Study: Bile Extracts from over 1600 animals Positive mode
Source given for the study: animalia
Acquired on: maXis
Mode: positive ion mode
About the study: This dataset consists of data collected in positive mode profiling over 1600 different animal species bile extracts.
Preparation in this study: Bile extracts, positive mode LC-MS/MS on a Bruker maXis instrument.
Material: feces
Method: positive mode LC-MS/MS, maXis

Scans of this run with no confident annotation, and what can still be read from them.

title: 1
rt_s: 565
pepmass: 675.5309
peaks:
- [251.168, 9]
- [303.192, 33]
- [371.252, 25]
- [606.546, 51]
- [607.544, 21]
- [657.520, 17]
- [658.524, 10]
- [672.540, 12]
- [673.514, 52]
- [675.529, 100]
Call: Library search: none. No formula scored well. Losses from the precursor: H2O to 657.520.

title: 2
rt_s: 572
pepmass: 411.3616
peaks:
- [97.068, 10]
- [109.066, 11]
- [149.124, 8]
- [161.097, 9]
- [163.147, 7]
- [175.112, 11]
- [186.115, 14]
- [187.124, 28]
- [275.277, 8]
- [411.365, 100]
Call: Ion formula probably C29H47O+. This scan alone may not settle the call.

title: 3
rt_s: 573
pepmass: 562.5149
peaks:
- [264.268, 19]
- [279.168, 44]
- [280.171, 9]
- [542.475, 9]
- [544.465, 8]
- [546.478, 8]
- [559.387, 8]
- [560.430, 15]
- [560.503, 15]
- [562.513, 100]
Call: Ion formula C36H68NO3+; adduct and structure open. This scan alone may not settle the call.

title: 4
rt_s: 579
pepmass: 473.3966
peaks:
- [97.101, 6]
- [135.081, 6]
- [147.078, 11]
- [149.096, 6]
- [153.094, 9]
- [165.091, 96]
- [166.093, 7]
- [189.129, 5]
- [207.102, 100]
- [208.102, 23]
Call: [M+H]+ of C31H52O3; a weak lead is alpha-TOCHOPHERYL ACETATE, CC(=O)Oc1c(C)c(C)c2c(c1C)CCC(C)(CCCC(C)CCCC(C)CCCC(C)C)O2 or something close to it. Estimated probability 0.66.
Annotated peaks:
  97.101 = C7H13+
  135.081 = C9H11O+
  149.096 = C10H13O+
  165.091 = C10H13O2+
  207.102 = C12H15O3+
Possible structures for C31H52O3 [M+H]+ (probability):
  66% alpha-TOCHOPHERYL ACETATE, CC(=O)Oc1c(C)c(C)c2c(c1C)CCC(C)(CCCC(C)CCCC(C)CCCC(C)C)O2
  3% CC(=O)Oc1c(C)c(C)c2c(c1C)CCC(C)(CCCCC(C)CCCC(C)CCC(C)C)O2
  31% not listed

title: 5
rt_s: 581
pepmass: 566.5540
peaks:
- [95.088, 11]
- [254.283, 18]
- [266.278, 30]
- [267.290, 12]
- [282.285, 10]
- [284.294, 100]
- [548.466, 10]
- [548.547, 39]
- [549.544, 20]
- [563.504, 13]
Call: Ion formula probably C36H72NO3+. Estimated probability 0.66.
Annotated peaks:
  254.283 = C17H36N+
  284.294 = C18H38NO+

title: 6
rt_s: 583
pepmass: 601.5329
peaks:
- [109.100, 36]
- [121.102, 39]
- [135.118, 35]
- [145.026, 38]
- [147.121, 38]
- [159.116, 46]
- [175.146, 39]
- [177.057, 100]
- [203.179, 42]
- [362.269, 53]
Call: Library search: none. No formula scored well. Low-mass fragments fit 135.118 C10H15+, 121.102 C9H13+.

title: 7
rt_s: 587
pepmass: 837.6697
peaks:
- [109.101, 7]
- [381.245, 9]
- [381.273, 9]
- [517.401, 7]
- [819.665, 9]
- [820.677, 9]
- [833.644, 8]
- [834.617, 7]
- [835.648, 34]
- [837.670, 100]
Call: Ion formula probably C47H93N2NaO6P+. What was isolated is the M+2 isotope of that ion.

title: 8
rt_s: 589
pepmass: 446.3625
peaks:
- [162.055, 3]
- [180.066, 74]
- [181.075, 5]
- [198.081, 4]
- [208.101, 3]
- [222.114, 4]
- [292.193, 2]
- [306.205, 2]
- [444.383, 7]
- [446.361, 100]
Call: Ion formula probably C28H48NO3+. This scan alone may not settle the call. Estimated probability 0.71.
Annotated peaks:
  180.066 = C9H10NO3+
  222.114 = C12H16NO3+
  446.361 = C28H48NO3+ precursor

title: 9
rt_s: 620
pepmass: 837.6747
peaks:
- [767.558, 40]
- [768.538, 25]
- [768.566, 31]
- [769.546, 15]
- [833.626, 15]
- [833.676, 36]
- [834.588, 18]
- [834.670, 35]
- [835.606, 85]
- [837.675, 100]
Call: Ion formula probably C47H93N2NaO6P+. What was isolated is the M+2 isotope of that ion.

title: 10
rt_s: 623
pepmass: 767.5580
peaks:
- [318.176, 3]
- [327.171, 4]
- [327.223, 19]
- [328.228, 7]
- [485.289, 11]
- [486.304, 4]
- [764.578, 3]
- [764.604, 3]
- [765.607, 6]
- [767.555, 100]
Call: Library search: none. No formula scored well.

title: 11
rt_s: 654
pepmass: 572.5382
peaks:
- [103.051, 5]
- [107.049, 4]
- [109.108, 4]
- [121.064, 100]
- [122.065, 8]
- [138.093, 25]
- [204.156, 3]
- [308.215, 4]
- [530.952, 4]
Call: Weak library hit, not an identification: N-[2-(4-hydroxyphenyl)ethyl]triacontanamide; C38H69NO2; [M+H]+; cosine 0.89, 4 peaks. Formula candidates: C38H70NO2+ 0.66. If right, neutral C38H69NO2, [M+H]+. Under C38H70NO2+: fragment formulas: 121.064 C8H9O+, 107.049 C7H7O+.

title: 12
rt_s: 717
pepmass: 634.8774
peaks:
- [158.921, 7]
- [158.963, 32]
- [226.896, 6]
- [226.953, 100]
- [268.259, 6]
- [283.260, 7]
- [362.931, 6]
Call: Reads as inorganic or metal-containing ion. Estimated probability 0.80.

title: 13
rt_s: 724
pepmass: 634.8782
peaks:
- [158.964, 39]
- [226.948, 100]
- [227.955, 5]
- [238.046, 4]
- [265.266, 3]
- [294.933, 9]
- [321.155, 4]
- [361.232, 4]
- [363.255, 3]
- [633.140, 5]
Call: Reads as inorganic or metal-containing ion. Estimated probability 0.80.

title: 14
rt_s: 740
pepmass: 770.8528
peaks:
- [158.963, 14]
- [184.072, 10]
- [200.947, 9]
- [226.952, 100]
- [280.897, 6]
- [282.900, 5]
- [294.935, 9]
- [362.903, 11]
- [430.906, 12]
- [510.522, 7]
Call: Reads as salt cluster ion (C11H7O18F6Na10+). This scan alone may not settle the call. Estimated probability 0.88.

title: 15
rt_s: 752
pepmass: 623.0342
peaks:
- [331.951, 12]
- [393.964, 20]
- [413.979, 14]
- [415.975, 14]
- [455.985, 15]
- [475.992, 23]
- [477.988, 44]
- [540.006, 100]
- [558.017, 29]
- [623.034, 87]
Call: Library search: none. Formula candidates: C22H23O17S2+ 0.09.
